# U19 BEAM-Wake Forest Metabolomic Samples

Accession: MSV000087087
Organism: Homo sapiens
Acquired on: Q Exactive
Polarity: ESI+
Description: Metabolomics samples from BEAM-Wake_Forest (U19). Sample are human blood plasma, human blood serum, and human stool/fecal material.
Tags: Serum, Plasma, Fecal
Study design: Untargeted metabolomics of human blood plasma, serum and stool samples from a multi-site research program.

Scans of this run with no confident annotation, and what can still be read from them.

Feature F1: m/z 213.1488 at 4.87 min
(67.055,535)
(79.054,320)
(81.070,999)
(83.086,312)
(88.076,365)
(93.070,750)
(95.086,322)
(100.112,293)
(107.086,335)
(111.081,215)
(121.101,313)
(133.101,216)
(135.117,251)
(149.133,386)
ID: C12H21O3+; most likely C12H20O3 as [M+H]+. No structure assigned. Confidence 0.80.
Assigned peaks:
149.133 C11H17+ (loss of CH2O2 + H2O)
135.117 C10H15+ (loss of C2H6O3)
133.101 C10H13+ (loss of C2H8O3)
121.101 C9H13+ (loss of C3H8O3)
111.081 C7H11O+
107.086 C8H11+
95.086 C7H11+
93.070 C7H9+
83.086 C6H11+
81.070 C6H9+
79.054 C6H7+
67.055 C5H7+

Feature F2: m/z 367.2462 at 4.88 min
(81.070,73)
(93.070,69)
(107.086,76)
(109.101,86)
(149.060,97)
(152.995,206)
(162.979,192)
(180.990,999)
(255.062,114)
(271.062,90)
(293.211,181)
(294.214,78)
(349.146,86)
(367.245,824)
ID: Fragments with one fitting formula: 109.101 C8H13+, 107.086 C8H11+, 93.070 C7H9+, 81.070 C6H9+.

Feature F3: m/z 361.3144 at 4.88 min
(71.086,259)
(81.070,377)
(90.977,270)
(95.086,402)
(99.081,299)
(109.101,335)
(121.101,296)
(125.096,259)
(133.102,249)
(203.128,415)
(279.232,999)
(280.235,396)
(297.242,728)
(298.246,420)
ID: Fragments with one fitting formula: 133.102 C10H13+, 125.096 C8H13O+, 121.101 C9H13+, 109.101 C8H13+, 99.081 C6H11O+, 95.086 C7H11+, 81.070 C6H9+, 71.086 C5H11+.

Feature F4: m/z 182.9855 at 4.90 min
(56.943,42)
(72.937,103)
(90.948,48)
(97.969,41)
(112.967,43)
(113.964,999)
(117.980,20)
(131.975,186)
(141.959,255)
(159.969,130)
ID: Reads as inorganic or metal-containing ion. Confidence 0.80.

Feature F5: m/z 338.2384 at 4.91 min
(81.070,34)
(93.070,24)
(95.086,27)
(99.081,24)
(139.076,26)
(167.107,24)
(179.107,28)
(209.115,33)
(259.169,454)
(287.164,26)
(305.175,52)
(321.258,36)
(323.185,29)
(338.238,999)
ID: Fragments with one fitting formula: 99.081 C6H11O+, 95.086 C7H11+, 93.070 C7H9+, 81.070 C6H9+.

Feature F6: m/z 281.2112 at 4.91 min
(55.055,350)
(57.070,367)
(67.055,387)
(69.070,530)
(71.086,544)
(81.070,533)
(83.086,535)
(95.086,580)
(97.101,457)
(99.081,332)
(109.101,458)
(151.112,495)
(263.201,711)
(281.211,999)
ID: C17H29O3+; most likely C17H28O3 as [M+H]+. No structure assigned. Confidence 0.86.
Candidates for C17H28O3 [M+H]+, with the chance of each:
5-Pentyl-2-furanoctanoic acid, CCCCCc1ccc(CCCCCCCC(=O)O)o1 (0.34)
other (0.66)
Assigned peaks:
281.211 C17H29O3+ (precursor)
263.201 C17H27O2+ (loss of H2O)
151.112 C10H15O+
109.101 C8H13+
99.081 C6H11O+
97.101 C7H13+
95.086 C7H11+
83.086 C6H11+
81.070 C6H9+
71.086 C5H11+
69.070 C5H9+
67.055 C5H7+
57.070 C4H9+
55.055 C4H7+

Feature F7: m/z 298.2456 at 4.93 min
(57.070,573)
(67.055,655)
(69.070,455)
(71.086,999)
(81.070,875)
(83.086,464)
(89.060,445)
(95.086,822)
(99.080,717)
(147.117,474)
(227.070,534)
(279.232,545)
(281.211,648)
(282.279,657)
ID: Tentative composition C18H33O3+. What was isolated is the M+1 isotope of that ion. Confidence 0.86.

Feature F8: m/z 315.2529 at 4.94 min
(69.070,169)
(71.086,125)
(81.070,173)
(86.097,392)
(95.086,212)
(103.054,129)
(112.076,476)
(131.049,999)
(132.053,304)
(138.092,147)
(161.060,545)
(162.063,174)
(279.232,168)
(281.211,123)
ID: Neutral losses: 2 H2O to 279.232. Fragments with one fitting formula: 112.076 C6H10NO+, 103.054 C8H7+, 95.086 C7H11+, 86.097 C5H12N+, 81.070 C6H9+, 71.086 C5H11+, 69.070 C5H9+. Often a marker: 86.097 (leucine or isoleucine immonium); isomers are possible.

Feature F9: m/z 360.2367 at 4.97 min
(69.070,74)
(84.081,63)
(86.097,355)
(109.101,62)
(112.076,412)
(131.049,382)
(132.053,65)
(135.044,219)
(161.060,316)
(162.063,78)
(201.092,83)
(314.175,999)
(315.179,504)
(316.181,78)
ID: Tentative composition C18H34NO6+. A better scan would help confirm this. Confidence 0.57.
Assigned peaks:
161.060 C10H9O2+
135.044 C8H7O2+
131.049 C9H7O+
109.101 C8H13+
69.070 C5H9+

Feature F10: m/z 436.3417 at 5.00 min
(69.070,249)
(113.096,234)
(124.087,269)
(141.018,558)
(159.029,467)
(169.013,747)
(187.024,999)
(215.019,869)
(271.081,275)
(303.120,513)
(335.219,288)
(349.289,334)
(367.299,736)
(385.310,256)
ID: Tentative composition C26H46NO4+. A better scan would help confirm this.

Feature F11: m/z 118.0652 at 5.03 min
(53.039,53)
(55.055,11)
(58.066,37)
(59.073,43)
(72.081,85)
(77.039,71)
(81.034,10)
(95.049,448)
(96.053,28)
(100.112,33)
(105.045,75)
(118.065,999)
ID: Tentative composition C8H8N+.

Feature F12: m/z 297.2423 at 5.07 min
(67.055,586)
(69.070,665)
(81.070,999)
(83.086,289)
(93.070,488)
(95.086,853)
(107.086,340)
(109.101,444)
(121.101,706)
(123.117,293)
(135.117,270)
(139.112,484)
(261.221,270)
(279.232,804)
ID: A weak lead: FA 18:1;O2, C18H34O4, [M+H-H2O]+. Confidence 0.54.
Assigned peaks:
279.232 C18H31O2+ (loss of H2O)
261.221 C18H29O+ (loss of 2 H2O)
139.112 C9H15O+
135.117 C10H15+
123.117 C9H15+
121.101 C9H13+
109.101 C8H13+
107.086 C8H11+
95.086 C7H11+
93.070 C7H9+
83.086 C6H11+
81.070 C6H9+
69.070 C5H9+
67.055 C5H7+

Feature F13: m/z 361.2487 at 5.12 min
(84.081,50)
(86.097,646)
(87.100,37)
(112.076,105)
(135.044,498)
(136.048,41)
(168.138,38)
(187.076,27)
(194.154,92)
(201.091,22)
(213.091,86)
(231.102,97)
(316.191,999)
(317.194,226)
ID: C21H33N2O3+; most likely C21H32N2O3 as [M+H]+. No structure assigned. Class: Benzodioxoles. Confidence 0.75.
Assigned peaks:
316.191 C19H26NO3+ (loss of C2H7N)
231.102 C14H15O3+
194.154 C12H20NO+
135.044 C8H7O2+
112.076 C6H10NO+
86.097 C5H12N+
84.081 C5H10N+

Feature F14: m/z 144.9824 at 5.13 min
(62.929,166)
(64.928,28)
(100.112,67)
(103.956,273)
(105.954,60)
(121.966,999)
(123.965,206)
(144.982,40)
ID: Reads as inorganic or metal-containing ion. Confidence 0.80.

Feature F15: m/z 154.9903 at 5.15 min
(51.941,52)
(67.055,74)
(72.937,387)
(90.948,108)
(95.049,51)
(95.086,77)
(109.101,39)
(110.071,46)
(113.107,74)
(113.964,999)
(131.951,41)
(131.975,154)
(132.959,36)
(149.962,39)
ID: Reads as iron adduct ion (FeC4H7N2O+). Confidence 0.94.

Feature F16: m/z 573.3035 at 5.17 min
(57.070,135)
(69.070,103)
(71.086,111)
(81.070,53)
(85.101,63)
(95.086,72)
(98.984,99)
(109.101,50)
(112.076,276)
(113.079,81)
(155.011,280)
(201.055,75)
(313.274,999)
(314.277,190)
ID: Likely the lipid LPI 16:0 (C25H49O12P, [M+H]+). Confidence 0.75.
Assigned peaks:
313.274 C19H37O3+
201.055 C12H9O3+
155.011 C3H8O5P+
109.101 C8H13+
98.984 H4O4P+
95.086 C7H11+
85.101 C6H13+
81.070 C6H9+
71.086 C5H11+
69.070 C5H9+
57.070 C4H9+

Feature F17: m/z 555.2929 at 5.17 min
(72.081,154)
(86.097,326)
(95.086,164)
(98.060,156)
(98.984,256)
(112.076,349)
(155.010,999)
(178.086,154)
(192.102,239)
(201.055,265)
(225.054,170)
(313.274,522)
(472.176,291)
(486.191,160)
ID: Fragments with one fitting formula: 112.076 C6H10NO+, 98.060 C5H8NO+, 95.086 C7H11+, 86.097 C5H12N+, 72.081 C4H10N+. Often a marker: 86.097 (leucine or isoleucine immonium); isomers are possible.

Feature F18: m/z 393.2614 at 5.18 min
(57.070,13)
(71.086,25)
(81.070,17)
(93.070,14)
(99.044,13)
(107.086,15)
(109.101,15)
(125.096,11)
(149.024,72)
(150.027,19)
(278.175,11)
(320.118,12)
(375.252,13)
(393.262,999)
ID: Tentative composition C21H38NaO5+. A better scan would help confirm this.

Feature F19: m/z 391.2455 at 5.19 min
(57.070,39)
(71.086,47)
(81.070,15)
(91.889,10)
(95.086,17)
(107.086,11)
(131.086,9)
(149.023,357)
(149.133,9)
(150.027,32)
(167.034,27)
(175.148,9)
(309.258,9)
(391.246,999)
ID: Tentative composition C21H36NaO5+. A better scan would help confirm this. Confidence 0.74.
Assigned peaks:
391.246 C21H36NaO5+ (precursor)
167.034 C8H7O4+
149.023 C8H5O3+
95.086 C7H11+
81.070 C6H9+
71.086 C5H11+
57.070 C4H9+

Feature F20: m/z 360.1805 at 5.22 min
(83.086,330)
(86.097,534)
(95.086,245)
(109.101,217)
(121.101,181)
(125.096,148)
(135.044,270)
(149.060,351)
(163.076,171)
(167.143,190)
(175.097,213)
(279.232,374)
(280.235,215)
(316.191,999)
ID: C20H26NO5+; most likely C20H25NO5 as [M+H]+. No structure assigned. Confidence 0.82.
Assigned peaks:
316.191 C19H26NO3+ (loss of CO2)
175.097 C8H15O4+
167.143 C11H19O+
163.076 C10H11O2+
149.060 C9H9O2+
135.044 C8H7O2+
125.096 C8H13O+
121.101 C9H13+
109.101 C8H13+
95.086 C7H11+
86.097 C5H12N+
83.086 C6H11+

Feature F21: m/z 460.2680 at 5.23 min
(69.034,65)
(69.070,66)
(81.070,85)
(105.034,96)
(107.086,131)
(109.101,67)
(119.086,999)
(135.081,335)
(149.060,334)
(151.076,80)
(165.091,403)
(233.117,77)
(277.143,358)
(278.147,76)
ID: C26H38NO6+; most likely C26H34O6 as [M+NH4]+. No structure assigned. A better scan would help confirm this. Confidence 0.75.
Assigned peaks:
277.143 C16H21O4+
233.117 C14H17O3+
165.091 C10H13O2+
151.076 C9H11O2+
149.060 C9H9O2+
135.081 C9H11O+
119.086 C9H11+
109.101 C8H13+
107.086 C8H11+
105.034 C7H5O+
81.070 C6H9+
69.070 C5H9+
69.034 C4H5O+

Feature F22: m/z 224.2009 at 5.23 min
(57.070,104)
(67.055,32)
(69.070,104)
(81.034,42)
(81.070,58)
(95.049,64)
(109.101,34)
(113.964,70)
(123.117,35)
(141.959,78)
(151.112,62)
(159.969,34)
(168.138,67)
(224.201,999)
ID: Likely the lipid FA 10:2 amide of isobutylamine (C14H25NO, [M+H]+). Confidence 0.79.
Assigned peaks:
224.201 C14H26NO+ (precursor)
168.138 C10H18NO+ (loss of C4H8)
151.112 C10H15O+ (loss of C4H11N)
123.117 C9H15+
109.101 C8H13+
95.049 C6H7O+
81.070 C6H9+
81.034 C5H5O+
69.070 C5H9+
67.055 C5H7+
57.070 C4H9+

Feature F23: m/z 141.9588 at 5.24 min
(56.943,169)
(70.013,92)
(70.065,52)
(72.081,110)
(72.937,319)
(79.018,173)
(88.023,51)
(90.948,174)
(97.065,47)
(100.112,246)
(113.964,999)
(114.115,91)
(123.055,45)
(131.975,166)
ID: Reads as inorganic or metal-containing ion. Confidence 0.80.

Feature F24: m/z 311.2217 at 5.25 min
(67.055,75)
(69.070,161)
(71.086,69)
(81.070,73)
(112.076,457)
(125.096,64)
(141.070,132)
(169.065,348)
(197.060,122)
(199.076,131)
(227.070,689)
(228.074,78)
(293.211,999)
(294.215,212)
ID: Tentative composition C18H31O4+.

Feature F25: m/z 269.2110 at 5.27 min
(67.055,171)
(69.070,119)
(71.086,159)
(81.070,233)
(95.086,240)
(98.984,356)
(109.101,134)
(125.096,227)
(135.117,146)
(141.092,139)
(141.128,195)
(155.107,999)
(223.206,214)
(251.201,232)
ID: A weak lead: FA 16:2;O, C16H28O3, [M+H]+. Confidence 0.53.
Assigned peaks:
251.201 C16H27O2+ (loss of H2O)
223.206 C15H27O+ (loss of CH2O2)
155.107 C9H15O2+
141.128 C9H17O+
141.092 C8H13O2+
135.117 C10H15+
125.096 C8H13O+
109.101 C8H13+
95.086 C7H11+
81.070 C6H9+
71.086 C5H11+
69.070 C5H9+
67.055 C5H7+

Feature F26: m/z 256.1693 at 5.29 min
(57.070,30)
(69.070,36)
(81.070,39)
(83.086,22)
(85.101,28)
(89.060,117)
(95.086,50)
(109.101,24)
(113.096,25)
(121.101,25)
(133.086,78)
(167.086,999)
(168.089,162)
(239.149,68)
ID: Ion formula C17H22NO+; adduct and structure open. Class: Benzene and substituted derivatives. A better scan would help confirm this. Confidence 0.97.
Assigned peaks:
167.086 C13H11+ (loss of C4H11NO)
95.086 C7H11+

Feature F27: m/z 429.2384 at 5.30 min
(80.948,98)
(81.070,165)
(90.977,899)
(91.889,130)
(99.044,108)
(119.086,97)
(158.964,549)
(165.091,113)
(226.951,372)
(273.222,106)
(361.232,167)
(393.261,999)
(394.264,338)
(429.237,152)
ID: Fragments with one fitting formula: 165.091 C10H13O2+, 119.086 C9H11+, 99.044 C5H7O2+, 81.070 C6H9+.

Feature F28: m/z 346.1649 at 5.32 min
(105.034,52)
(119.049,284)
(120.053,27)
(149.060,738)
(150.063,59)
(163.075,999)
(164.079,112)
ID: [M+NH4]+ of C19H20O5; a weak lead is 2-(2-benzoyloxyethoxy)ethyl 4-methylbenzoate, Cc1ccc(C(=O)OCCOCCOC(=O)c2ccccc2)cc1 or something close to it. Class: Benzene and substituted derivatives. Confidence 0.51.
Candidates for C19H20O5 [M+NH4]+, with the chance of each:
2-(2-benzoyloxyethoxy)ethyl 4-methylbenzoate, Cc1ccc(C(=O)OCCOCCOC(=O)c2ccccc2)cc1 (0.39)
Cc1cccc(C(=O)OCCOCCOC(=O)c2ccccc2)c1 (in silico) (0.04)
other (0.57)
Assigned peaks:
163.075 C10H11O2+
149.060 C9H9O2+
119.049 C8H7O+
105.034 C7H5O+

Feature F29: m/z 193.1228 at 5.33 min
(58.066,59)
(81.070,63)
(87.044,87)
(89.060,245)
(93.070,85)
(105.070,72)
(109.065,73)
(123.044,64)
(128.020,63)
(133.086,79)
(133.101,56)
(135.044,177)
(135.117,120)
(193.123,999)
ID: C12H17O2+; most likely C12H16O2 as [M+H]+. No structure assigned. Confidence 0.87.
Assigned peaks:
193.123 C12H17O2+ (precursor)
135.117 C10H15+ (loss of C2H2O2)
135.044 C8H7O2+ (loss of C4H10)
133.101 C10H13+ (loss of C2H4O2)
123.044 C7H7O2+ (loss of C5H10)
109.065 C7H9O+ (loss of C5H8O)
105.070 C8H9+ (loss of C4H8O2)
93.070 C7H9+
87.044 C4H7O2+
81.070 C6H9+
